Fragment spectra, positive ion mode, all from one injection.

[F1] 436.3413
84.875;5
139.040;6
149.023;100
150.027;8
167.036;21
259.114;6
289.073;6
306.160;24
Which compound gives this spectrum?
Tentative composition C26H46NO4+. A better scan would help confirm this. Estimated probability 0.88. tR 1.2 min.
Peaks:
- 149.023 C8H5O3+
- 139.040 C7H7O3+
Possible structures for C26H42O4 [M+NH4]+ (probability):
- Dinonyl phthalate, CCCCCCCCCOC(=O)c1ccccc1C(=O)OCCCCCCCCC: 16%
- 2-octadecoxycarbonylbenzoic acid, CCCCCCCCCCCCCCCCCCOC(=O)c1ccccc1C(=O)O: 6%
- 2-(16-methylheptadecan-7-yloxycarbonyl)benzoic acid, CCCCCCC(CCCCCCCCC(C)C)OC(=O)c1ccccc1C(=O)O: 4%
- Octyl decyl phthalate, CCCCCCCCCCOC(=O)c1ccccc1C(=O)OCCCCCCCC: 4%
- 2-(11-methylheptadecoxycarbonyl)benzoic acid, CCCCCCC(C)CCCCCCCCCCOC(=O)c1ccccc1C(=O)O: 3%
- not listed: 67%

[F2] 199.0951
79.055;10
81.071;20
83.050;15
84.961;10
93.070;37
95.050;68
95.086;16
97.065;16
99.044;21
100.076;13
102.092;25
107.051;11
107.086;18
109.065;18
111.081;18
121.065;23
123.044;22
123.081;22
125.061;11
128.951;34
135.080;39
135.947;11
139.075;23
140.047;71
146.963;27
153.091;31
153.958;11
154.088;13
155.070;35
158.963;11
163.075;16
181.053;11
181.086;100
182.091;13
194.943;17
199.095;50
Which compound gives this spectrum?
Neutral losses: H2O to 181.086, 2 H2O to 163.075, CH2O2 to 153.091, C2H4O2 to 139.075. By mass alone: 155.070 C8H11O3+, 123.044 C7H7O2+, 121.065 C8H9O+, 111.081 C7H11O+, 109.065 C7H9O+, 107.086 C8H11+, 99.044 C5H7O2+, 97.065 C6H9O+, 95.086 C7H11+, 95.050 C6H7O+, 93.070 C7H9+, 83.050 C5H7O+. No confident formula. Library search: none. tR 1.2 min.

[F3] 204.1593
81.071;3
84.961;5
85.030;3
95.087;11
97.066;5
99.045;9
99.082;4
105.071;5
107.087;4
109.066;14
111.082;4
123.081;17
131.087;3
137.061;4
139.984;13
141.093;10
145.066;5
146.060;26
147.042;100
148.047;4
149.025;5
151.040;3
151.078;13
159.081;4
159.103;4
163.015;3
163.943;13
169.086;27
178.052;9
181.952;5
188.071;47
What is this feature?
Tentative composition C10H22NO3+. A better scan would help confirm this. Some main peaks are unassigned, so the spectrum may be mixed. tR 1.3 min.

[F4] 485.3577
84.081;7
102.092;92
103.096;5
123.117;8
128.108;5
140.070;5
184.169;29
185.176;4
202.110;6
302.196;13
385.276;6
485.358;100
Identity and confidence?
Likely CC1(C)CC(OC(=O)CCC(=O)OC2CC(C)(C)N(CCO)C(C)(C)C2)CC(C)(C)N1CCO (C26H48N2O6, [M+H]+). Likely class: Piperidines. Estimated probability 0.71. tR 1.2 min.
Peaks:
- 485.358 C26H49N2O6+ precursor
- 302.196 C15H28NO5+ from *OC(=O)CCC(=O)OC1CC(C)(C)N(CCO)C(C)(C)C1
- 184.169 C11H22NO+ from *C1CC(C)(C)N(CCO)C(C)(C)C1
- 140.070 C7H10NO2+
- 123.117 C9H15+
- 102.092 C5H12NO+
- 84.081 C5H10N+ tetrahydropyridinium (piperidine type)
Possible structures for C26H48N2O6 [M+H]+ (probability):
- CC1(C)CC(OC(=O)CCC(=O)OC2CC(C)(C)N(CCO)C(C)(C)C2)CC(C)(C)N1CCO: 71%
- CCON1C(C)(C)CC(OC(=O)CCC(=O)OC2CC(C)(C)N(OCC)C(C)(C)C2)CC1(C)C: 4%
- not listed: 25%

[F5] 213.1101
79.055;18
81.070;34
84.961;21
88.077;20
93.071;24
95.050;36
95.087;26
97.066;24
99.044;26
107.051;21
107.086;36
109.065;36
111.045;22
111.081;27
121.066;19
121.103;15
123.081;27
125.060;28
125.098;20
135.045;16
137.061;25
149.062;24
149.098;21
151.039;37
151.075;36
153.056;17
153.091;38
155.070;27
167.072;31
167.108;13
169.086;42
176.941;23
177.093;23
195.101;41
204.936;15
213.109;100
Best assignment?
Tentative composition C9H18NaO4+. This spectrum alone may not be enough to confirm it. tR 1.2 min.

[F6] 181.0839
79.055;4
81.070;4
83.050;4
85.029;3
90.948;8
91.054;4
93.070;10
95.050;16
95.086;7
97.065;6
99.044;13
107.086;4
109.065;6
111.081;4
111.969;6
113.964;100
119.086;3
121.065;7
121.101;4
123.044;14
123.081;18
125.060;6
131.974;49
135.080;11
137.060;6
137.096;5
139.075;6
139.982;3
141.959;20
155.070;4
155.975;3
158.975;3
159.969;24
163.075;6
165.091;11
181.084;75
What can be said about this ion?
Tentative composition C8H14NaO3+. This ion alone may not settle the call. Some main peaks are unassigned, so the spectrum may be mixed. tR 1.2 min.

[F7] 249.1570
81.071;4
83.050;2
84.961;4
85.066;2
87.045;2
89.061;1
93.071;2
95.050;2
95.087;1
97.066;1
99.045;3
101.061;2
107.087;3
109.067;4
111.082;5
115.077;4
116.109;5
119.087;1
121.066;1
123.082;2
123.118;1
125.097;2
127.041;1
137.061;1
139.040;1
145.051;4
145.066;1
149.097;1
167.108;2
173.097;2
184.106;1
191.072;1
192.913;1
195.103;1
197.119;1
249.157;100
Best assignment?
Ion formula C12H22N2NaO2+; adduct and structure open. A better scan would help confirm this. tR 1.3 min.

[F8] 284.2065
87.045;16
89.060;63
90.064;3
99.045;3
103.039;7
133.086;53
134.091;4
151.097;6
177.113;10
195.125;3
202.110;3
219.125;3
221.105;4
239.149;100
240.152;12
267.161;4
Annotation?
Tentatively 3,6,9,12,15-Pentaoxaheptadecan-1-ol, CCOCCOCCOCCOCCOCCO (C12H26O6, [M+NH4]+). Likely class: Organooxygen compounds. Estimated probability 0.54. tR 1.1 min.
Peaks:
- 239.149 C10H23O6+ (C2H7N lost)
- 151.097 C6H15O4+
- 133.086 C6H13O3+
- 103.039 C4H7O3+
- 89.060 C4H9O2+
- 87.045 C4H7O2+
Possible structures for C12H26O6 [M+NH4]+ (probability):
- 3,6,9,12,15-Pentaoxaheptadecan-1-ol, CCOCCOCCOCCOCCOCCO: 54%
- not listed: 46%

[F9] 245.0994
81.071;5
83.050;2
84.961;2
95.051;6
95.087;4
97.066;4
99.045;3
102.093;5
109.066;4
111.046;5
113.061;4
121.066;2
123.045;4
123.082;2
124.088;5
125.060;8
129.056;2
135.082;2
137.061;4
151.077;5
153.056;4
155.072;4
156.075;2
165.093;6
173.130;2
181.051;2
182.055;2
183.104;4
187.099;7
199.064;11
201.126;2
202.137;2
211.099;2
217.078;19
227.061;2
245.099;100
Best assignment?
Ion formula C9H18NaO6+; adduct and structure open. This ion alone may not settle the call. tR 1.2 min.

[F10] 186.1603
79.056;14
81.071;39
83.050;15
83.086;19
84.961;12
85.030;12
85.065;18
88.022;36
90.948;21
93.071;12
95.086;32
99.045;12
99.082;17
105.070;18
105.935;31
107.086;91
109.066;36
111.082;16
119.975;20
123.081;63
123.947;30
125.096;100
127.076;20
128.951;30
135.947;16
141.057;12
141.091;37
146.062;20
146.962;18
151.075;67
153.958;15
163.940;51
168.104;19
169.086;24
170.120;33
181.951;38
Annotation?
By mass alone: 95.086 C7H11+, 85.065 C5H9O+, 83.086 C6H11+. No confident formula. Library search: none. tR 1.2 min.

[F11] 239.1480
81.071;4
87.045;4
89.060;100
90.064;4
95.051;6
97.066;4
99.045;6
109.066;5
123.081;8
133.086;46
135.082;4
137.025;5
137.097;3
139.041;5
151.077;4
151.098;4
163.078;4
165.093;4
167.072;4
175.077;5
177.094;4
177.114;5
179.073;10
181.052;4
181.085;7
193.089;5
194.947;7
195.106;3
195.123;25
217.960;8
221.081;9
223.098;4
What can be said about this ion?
Tentatively pentaethylene glycol, OCCOCCOCCOCCOCCO or a related isomer (C10H22O6, [M+H]+). A better scan would help confirm this. Estimated probability 0.54. tR 1.3 min.
Peaks:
- 195.123 C8H19O5+ (C2H4O lost)
- 133.086 C6H13O3+
- 89.060 C4H9O2+
Possible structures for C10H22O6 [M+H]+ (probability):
- pentaethylene glycol, OCCOCCOCCOCCOCCO: 46%
- not listed: 54%

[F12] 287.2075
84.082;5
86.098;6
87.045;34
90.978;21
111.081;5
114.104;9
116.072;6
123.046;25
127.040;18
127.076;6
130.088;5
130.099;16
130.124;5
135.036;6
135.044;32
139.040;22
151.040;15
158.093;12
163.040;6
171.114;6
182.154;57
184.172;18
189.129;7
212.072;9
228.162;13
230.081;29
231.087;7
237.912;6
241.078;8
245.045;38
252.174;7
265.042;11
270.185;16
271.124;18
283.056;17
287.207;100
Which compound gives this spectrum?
By mass alone: 171.114 C8H15N2O2+, 87.045 C4H7O2+. No confident formula. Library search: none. tR 1.2 min.

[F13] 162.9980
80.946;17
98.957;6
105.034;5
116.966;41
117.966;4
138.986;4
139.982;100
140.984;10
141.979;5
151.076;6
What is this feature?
Likely inorganic or metal-containing ion. Estimated probability 0.80. tR 1.1 min.

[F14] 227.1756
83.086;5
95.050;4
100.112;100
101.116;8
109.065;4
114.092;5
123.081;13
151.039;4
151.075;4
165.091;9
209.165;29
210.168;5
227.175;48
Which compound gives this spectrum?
Ion C12H23N2O2+, likely [M+H]+ of C12H22N2O2; structure open. Estimated probability 0.82. tR 1.3 min.
Peaks:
- 227.175 C12H23N2O2+ precursor
- 209.165 C12H21N2O+ (H2O lost)
- 114.092 C6H12NO+
- 100.112 C6H14N+
- 83.086 C6H11+
Possible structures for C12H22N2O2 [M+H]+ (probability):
- 1,8-diazacyclotetradecane-2,7-dione, O=C1CCCCC(=O)NCCCCCCN1: 43%
- not listed: 57%

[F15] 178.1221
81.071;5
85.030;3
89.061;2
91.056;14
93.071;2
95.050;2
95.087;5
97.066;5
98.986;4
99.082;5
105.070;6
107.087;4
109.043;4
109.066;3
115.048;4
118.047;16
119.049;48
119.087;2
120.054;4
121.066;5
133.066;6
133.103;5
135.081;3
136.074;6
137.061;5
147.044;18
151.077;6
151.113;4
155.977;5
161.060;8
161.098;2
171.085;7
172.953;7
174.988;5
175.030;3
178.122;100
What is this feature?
Tentative composition C11H16NO+. tR 1.1 min.

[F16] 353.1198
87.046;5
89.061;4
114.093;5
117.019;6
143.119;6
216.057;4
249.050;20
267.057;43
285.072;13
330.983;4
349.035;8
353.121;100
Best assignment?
Tentative composition C15H22NaO8+. A better scan would help confirm this. tR 1.1 min.

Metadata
Listed for the study as a whole: Homo sapiens, environmental samples
MS platform: Orbitrap (Q-Exactive)
Preparation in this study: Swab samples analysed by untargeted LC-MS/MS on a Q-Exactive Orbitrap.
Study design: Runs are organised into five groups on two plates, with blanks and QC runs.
Sample: material: swab
